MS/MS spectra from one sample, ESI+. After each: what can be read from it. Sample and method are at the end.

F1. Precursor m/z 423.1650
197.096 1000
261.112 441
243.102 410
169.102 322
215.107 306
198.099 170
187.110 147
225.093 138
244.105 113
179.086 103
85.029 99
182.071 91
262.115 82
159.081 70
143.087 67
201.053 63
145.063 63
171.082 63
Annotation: Likely formula C21H26O9 ([M+H]+, ion C21H27O9+). Likely class: Prenol lipids. RT = 3.9 min.
Fragment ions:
  85.029 C4H5O2+
  159.081 C11H11O+
  169.102 C13H13+
  179.086 C14H11+
  197.096 C14H13O+
  215.107 C14H15O2+
  243.102 C15H15O3+
  261.112 C15H17O4+

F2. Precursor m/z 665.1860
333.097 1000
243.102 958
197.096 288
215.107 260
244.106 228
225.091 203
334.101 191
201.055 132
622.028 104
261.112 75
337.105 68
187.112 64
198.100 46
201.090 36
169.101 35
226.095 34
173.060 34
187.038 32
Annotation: Likely formula C17H16O7 ([2M+H]+, ion C34H33O14+). This ion alone may not settle the call. RT = 4.0 min.
Fragment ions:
  187.112 C13H15O+
  197.096 C14H13O+
  201.055 C12H9O3+
  215.107 C14H15O2+
  225.091 C15H13O2+
  243.102 C15H15O3+
  261.112 C15H17O4+
  333.097 C17H17O7+

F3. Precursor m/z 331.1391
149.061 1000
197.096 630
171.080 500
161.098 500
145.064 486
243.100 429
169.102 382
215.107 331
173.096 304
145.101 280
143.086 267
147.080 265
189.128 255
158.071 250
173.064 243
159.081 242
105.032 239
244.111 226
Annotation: Best ion formula, uncertain: C15H23O8+. RT = 4.0 min.
Fragment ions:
  143.086 C11H11+
  145.064 C10H9O+
  145.101 C11H13+
  147.080 C10H11O+
  149.061 C9H9O2+
  159.081 C11H11O+
  169.102 C13H13+
  171.080 C12H11O+
  173.096 C12H13O+
  189.128 C13H17O+
  197.096 C14H13O+
  215.107 C14H15O2+

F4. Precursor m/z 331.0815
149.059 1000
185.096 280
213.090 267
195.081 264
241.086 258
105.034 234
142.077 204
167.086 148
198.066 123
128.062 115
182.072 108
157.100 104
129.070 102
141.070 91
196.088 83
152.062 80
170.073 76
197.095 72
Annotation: Best ion formula, uncertain: C17H15O7+. RT = 4.6 min.
Fragment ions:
  105.034 C7H5O+
  128.062 C10H8+•
  129.070 C10H9+
  141.070 C11H9+
  149.059 C9H9O2+
  167.086 C13H11+
  182.072 C13H10O+•
  185.096 C13H13O+
  195.081 C14H11O+
  213.090 C14H13O2+
  241.086 C15H13O3+

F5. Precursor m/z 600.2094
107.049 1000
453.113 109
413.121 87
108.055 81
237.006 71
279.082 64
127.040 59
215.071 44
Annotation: Likely formula C30H30O12 ([M+NH4]+, ion C30H34NO12+). RT = 4.8 min.
Structure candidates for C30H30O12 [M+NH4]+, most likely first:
  12% O=C(Cc1ccc(O)cc1)OC1C(O)C(O)C(OC(=O)Cc2ccc(O)cc2)C(OC(=O)Cc2ccc(O)cc2)C1O
  10% 2,3,4-tris-O-[(4-hydroxyphenyl)acetyl]-glucopyranose, O=C(Cc1ccc(O)cc1)OC1C(O)OC(CO)C(OC(=O)Cc2ccc(O)cc2)C1OC(=O)Cc1ccc(O)cc1
  8% O=C(Cc1ccc(O)cc1)OC1C(O)C(O)C(O)C(OC(=O)Cc2ccc(O)cc2)C1OC(=O)Cc1ccc(O)cc1
  70% something else
Fragment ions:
  107.049 C7H7O+
  127.040 C6H7O3+
  215.071 C13H11O3+

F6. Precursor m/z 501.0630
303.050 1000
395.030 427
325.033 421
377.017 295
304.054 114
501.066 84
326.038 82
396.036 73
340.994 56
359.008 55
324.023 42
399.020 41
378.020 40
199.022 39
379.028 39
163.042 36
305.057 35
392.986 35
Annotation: [M+Na]+ of C21H18O13; a weak lead is Quercetin-3-O-glucuronide, O=C(O)C1OC(Oc2c(-c3ccc(O)c(O)c3)oc3cc(O)cc(O)c3c2=O)C(O)C(O)C1O or something close to it. RT = 3.8 min.
Structure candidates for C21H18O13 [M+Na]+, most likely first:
  30% Quercetin-3-O-glucuronide, O=C(O)C1OC(Oc2c(-c3ccc(O)c(O)c3)oc3cc(O)cc(O)c3c2=O)C(O)C(O)C1O
  7% Hypolaetin 8-glucuronide, O=C(O)C1OC(Oc2c(O)cc(O)c3c(=O)cc(-c4ccc(O)c(O)c4)oc23)C(O)C(O)C1O
  5% O=C(O)C1OC(Oc2cc3oc(-c4ccc(O)c(O)c4)cc(=O)c3c(O)c2O)C(O)C(O)C1O
  58% something else
Fragment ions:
  303.050 C15H11O7+
  325.033 C15H10NaO7+
  399.020 C15H11O13+
  501.066 C21H18NaO13+ precursor

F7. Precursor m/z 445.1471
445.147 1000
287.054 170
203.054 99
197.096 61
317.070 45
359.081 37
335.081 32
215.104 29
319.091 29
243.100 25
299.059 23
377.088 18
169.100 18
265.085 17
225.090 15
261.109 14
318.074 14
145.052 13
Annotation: The ion is C21H26NaO9+. This ion alone may not settle the call. RT = 3.9 min

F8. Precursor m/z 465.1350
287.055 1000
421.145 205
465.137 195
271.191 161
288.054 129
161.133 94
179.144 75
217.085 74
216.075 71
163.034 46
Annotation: Best ion formula, uncertain: C20H26NaO11+. A better scan would help confirm this. RT = 4.5 min

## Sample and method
Source given for the study: food metagenome
Mass spectrometer: maXis
Method: dilution 1x
Material: red leaf lettuce
Dataset: GFOP - subsets - Qemistree
